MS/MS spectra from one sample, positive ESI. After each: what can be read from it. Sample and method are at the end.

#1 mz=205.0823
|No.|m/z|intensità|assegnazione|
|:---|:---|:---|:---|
|1|60.0448|36|C2H6NO+|
|2|60.0812|21|C3H10N+|
|3|70.0290|70|C3H4NO+|
|4|72.0811|24|C4H10N+|
|5|74.0239|33|C2H4NO2+|
|6|80.9480|100||
|7|84.0445|17|C4H6NO+|
|8|84.0809|28|C5H10N+|
|9|85.0285|81|C4H5O2+|
|10|88.0394|21|C3H6NO2+|
|11|90.0550|93|C3H8NO2+|
|12|102.0551|22|C4H8NO2+|
|13|130.0502|26|C5H8NO3+ loss of C2H5NO2|
|14|141.0662|16|C6H9N2O2+ loss of CH2O2 + H2O|
|15|142.0502|16|C6H8NO3+ loss of CH5NO2|
|16|145.0498|16|C6H9O4+ loss of CH4N2O|
|17|159.0764|81|C6H11N2O3+ loss of CH2O2|
|18|205.0817|17|precursor|
Annotation: Likely formula C7H12N2O5 ([M+H]+, ion C7H13N2O5+). Estimated probability 0.99. Retention 0.3 min.
Chance of each structure for C7H12N2O5 [M+H]+: aspartylalanine, CC(NC(=O)C(N)CC(=O)O)C(=O)O, p=17% | beta-aspartyl-alanine, CC(NC(=O)CC(N)C(=O)O)C(=O)O, p=14% | other, p=69%

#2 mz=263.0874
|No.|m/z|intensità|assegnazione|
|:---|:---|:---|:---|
|1|70.0290|59|C3H4NO+|
|2|70.0654|22|C4H8N+|
|3|74.0239|22|C2H4NO2+|
|4|84.0445|72|C4H6NO+|
|5|84.0809|94|C5H10N+|
|6|88.0394|26|C3H6NO2+|
|7|102.0550|49|C4H8NO2+|
|8|127.0868|45|C6H11N2O+|
|9|129.1025|26|C6H13N2O+|
|10|130.0502|100|C5H8NO3+|
|11|130.0865|38|C6H12NO2+|
|12|147.1130|23|C6H15N2O2+|
|13|148.0606|60|C5H10NO4+|
|14|150.0551|21|C8H8NO2+|
|15|164.9301|66||
|16|204.0870|42|C8H14NO5+ loss of CHNO2|
|17|217.0821|30|C8H13N2O5+ loss of CH2O2|
|18|263.0875|24|precursor|
Annotation: Tentatively Asp-Glu, NC(CC(=O)O)C(=O)NC(CCC(=O)O)C(=O)O or a related isomer (C9H14N2O7, [M+H]+). Estimated probability 0.67. Retention 0.3 min.

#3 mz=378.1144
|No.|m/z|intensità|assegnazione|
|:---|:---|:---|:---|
|1|70.0291|21|C3H4NO+|
|2|70.0654|20|C4H8N+|
|3|72.0810|100|C4H10N+|
|4|74.0604|15|C3H8NO+|
|5|84.0445|25|C4H6NO+|
|6|84.0809|44|C5H10N+|
|7|86.0967|15|C5H12N+|
|8|88.0395|14|C3H6NO2+|
|9|102.0551|25|C4H8NO2+|
|10|116.0708|21|C5H10NO2+|
|11|130.0502|28|C5H8NO3+|
|12|130.0864|20|C6H12NO2+|
|13|133.0613|16|C4H9N2O3+|
|14|148.0606|22|C5H10NO4+|
|15|166.0536|20|C11H6N2+•|
|16|171.0764|19|C7H11N2O3+|
|17|185.0564|14|C7H9N2O4+|
|18|281.0754|13||
Annotation: Likely formula C13H19N3O10 ([M+H]+, ion C13H20N3O10+). Estimated probability 0.78. Retention 0.3 min.

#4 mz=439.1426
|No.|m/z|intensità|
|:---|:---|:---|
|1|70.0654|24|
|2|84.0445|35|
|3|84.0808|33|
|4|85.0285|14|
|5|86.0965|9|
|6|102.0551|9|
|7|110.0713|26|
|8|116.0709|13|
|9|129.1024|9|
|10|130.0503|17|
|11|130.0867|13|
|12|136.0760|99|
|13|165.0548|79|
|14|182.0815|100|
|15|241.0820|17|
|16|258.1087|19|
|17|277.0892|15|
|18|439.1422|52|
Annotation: Mass differences fit C6H10O5 to 277.0892. Fragments with one fitting formula: 136.0760 C8H10NO+, 130.0867 C6H12NO2+, 130.0503 C5H8NO3+, 116.0709 C5H10NO2+, 110.0713 C5H8N3+, 102.0551 C4H8NO2+, 86.0965 C5H12N+, 85.0285 C4H5O2+, 84.0808 C5H10N+, 84.0445 C4H6NO+, 70.0654 C4H8N+. Commonly read as 136.0760 (tyrosine immonium), 110.0713 (histidine immonium), 84.0808 (lysine or pipecolate immonium), though other structures fit. No confident formula. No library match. Retention 0.3 min.

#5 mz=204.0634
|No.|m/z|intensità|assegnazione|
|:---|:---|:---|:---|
|1|60.0449|20|C2H6NO+|
|2|70.0291|32|C3H4NO+|
|3|84.0446|19|C4H6NO+|
|4|84.0809|34|C5H10N+|
|5|85.0285|26|C4H5O2+|
|6|86.0965|100||
|7|90.0550|35|C3H8NO2+|
|8|99.0441|17|C5H7O2+|
|9|101.0599|20|C5H9O2+|
|10|103.0391|30|C4H7O3+|
|11|111.0442|56|C6H7O2+ loss of C3H4NNaO|
|12|120.0810|26|C8H10N+ loss of CHNaO3|
|13|140.1075|17||
|14|144.1022|32||
|15|158.1177|47||
|16|159.0764|36||
|17|171.0653|59||
|18|204.0636|23|precursor|
Annotation: Ion formula probably C9H11NNaO3+. Another ion of the same compound would help confirm this. Estimated probability 0.90. Retention 0.3 min.

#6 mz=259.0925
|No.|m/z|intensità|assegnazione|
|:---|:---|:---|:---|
|1|84.0445|100|C4H6NO+|
|2|84.0809|9|C5H10N+|
|3|85.0479|4||
|4|86.0965|7|C5H12N+|
|5|102.0551|7|C4H8NO2+|
|6|130.0502|40|C5H8NO3+|
|7|131.0536|3||
|8|148.0607|21|C5H10NO4+|
|9|169.0609|5|C7H9N2O3+ loss of C3H6O3|
|10|195.0769|6|C9H11N2O3+ loss of CH2O2 + H2O|
|11|213.0872|3||
|12|241.0819|17|C10H13N2O5+ loss of H2O|
|13|259.0923|6|precursor|
Annotation: Tentatively Glu-glu, NC(CCC(=O)O)C(=O)NC(CCC(=O)O)C(=O)O or a related isomer (C10H16N2O7, [M+H-H2O]+). Likely class: Carboxylic acids and derivatives. Estimated probability 0.52. Retention 0.3 min.
Chance of each structure: Glu-glu, NC(CCC(=O)O)C(=O)NC(CCC(=O)O)C(=O)O as [M+H-H2O]+, p=52% | PyroGlu-Glu, O=C(O)CCC(NC(=O)C1CCC(=O)N1)C(=O)O as [M+H]+, p=17% | .gamma.-Glutamyl-L-glutamic Acid, NC(CCC(=O)NC(CCC(=O)O)C(=O)O)C(=O)O as [M+H-H2O]+, p=8% | other, p=23%

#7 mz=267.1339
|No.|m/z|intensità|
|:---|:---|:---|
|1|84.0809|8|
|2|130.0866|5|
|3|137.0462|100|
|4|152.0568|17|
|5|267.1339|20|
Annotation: The ion is C13H19N2O4+. A better scan would help confirm this. Retention 0.4 min.

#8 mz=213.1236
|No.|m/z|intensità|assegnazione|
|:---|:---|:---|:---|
|1|70.0655|100|C4H8N+|
|2|116.0708|12|C5H10NO2+ loss of C5H7NO|
|3|125.0712|10|C6H9N2O+ loss of C4H8O2|
|4|195.0770|21||
|5|195.1133|4|C10H15N2O2+ loss of H2O|
|6|196.0804|8||
|7|213.1236|19|precursor|
Annotation: [M+H]+ of C10H16N2O3; probably Pro-Pro, O=C(O)C1CCCN1C(=O)C1CCCN1 or a near isomer. Likely class: Carboxylic acids and derivatives. Estimated probability 0.71. Retention 0.4 min.
Chance of each structure for C10H16N2O3 [M+H]+: Pro-Pro, O=C(O)C1CCCN1C(=O)C1CCCN1, p=71% | other, p=29%

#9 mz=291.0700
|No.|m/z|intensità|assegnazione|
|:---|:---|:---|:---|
|1|70.0654|8|C4H8N+|
|2|72.0811|27|C4H10N+|
|3|84.0809|14|C5H10N+|
|4|86.0965|8||
|5|116.0708|9|C5H10NO2+|
|6|147.0442|11||
|7|159.0279|100|C5H4N4NaO+|
|8|174.0389|41|C4H6N4O4+•|
|9|175.0019|6||
|10|175.0424|5||
|11|187.1080|9||
|12|201.1030|7||
|13|204.1024|16||
|14|247.1078|19||
|15|268.8911|6||
|16|275.1391|9||
|17|275.1757|6||
|18|291.0699|8|precursor|
Annotation: Tentatively Inosine, O=c1nc[nH]c2c1ncn2C1OC(CO)C(O)C1O or a related isomer (C10H12N4O5, [M+Na]+). Estimated probability 0.68. Retention 0.4 min.
Chance of each structure for C10H12N4O5 [M+Na]+: Inosine, O=c1nc[nH]c2c1ncn2C1OC(CO)C(O)C1O, p=35% | other, p=65%

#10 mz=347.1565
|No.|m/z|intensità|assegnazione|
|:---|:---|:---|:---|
|1|70.0291|39|C3H4NO+|
|2|72.0811|100|C4H10N+|
|3|84.0810|21|C5H10N+|
|4|86.0966|17|C5H12N+|
|5|87.0554|16|C3H7N2O+|
|6|88.0394|34|C3H6NO2+|
|7|115.0504|21|C4H7N2O2+|
|8|118.0865|24|C5H12NO2+|
|9|130.0502|13|C5H8NO3+|
|10|141.1026|13|C7H13N2O+|
|11|157.0609|21|C6H9N2O3+|
|12|158.0449|24|C6H8NO4+|
|13|185.0561|52|C7H9N2O4+|
|14|203.0668|14|C7H11N2O5+|
|15|230.0773|30|C8H12N3O5+|
|16|231.0615|29|C8H11N2O6+|
|17|266.1135|17|C12H16N3O4+ loss of CH7NO3|
|18|284.1241|18|C12H18N3O5+ loss of CH5NO2|
Annotation: Likely formula C13H22N4O7 ([M+H]+, ion C13H23N4O7+). Estimated probability 0.90. Retention 0.4 min.
Chance of each structure for C13H22N4O7 [M+H]+: Asp-Asn-Val, CC(C)C(NC(=O)C(CC(N)=O)NC(=O)C(N)CC(=O)O)C(=O)O, p=7% | Asn-Asp-Val, CC(C)C(NC(=O)C(CC(=O)O)NC(=O)C(N)CC(N)=O)C(=O)O, p=6% | other, p=87%

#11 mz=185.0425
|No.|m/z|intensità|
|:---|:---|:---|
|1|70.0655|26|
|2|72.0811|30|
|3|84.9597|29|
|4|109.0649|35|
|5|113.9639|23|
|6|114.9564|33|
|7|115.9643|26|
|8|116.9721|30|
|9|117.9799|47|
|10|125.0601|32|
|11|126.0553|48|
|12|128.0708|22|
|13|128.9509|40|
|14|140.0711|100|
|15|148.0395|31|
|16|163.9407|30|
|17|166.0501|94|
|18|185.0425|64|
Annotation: No confident formula. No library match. Retention 0.4 min.

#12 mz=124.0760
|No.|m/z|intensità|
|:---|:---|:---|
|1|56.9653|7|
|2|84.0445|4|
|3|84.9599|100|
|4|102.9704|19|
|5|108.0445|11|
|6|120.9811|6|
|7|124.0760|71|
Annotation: Ion formula probably C7H10NO+. May be an in-source fragment. Some main peaks are unassigned, so the spectrum may be mixed. Retention 0.4 min.

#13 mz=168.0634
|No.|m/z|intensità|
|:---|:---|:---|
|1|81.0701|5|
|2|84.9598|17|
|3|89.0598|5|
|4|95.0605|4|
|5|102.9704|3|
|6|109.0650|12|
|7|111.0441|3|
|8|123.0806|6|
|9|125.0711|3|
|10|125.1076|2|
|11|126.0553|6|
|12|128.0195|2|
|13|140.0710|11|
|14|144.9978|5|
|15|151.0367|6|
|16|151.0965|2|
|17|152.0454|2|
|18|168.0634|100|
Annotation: The ion is C6H11NNaO3+. Another ion of the same compound would help confirm this. Retention 0.4 min.

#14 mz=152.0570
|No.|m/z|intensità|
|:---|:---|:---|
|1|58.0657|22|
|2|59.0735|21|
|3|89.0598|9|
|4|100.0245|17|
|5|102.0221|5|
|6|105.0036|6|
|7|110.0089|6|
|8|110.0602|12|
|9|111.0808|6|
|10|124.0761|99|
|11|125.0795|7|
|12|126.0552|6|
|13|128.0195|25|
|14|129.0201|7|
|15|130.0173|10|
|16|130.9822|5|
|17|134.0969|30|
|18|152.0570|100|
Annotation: Ion formula probably C5H6N5O+. Retention 0.4 min.

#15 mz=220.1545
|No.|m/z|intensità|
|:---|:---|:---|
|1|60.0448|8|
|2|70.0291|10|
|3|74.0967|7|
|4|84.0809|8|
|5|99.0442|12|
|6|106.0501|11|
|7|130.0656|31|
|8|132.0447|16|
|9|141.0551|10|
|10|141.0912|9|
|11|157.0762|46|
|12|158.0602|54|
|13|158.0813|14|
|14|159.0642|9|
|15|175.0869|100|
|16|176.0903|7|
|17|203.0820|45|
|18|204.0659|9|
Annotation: The ion is C10H22NO4+. A better scan would help confirm this. Some main peaks are unassigned, so the spectrum may be mixed. Retention 0.4 min.

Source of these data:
Organism: Mus musculus
Acquired on: Q Exactive
Study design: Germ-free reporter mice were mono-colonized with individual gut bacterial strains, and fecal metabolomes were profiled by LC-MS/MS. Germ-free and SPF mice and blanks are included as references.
Treatment: mono-colonized with Collinsella aerofaciens
Material: feces
Study: Mono-Colonized GF Reporter Mice
Keywords: Germ-free, Mouse
Repository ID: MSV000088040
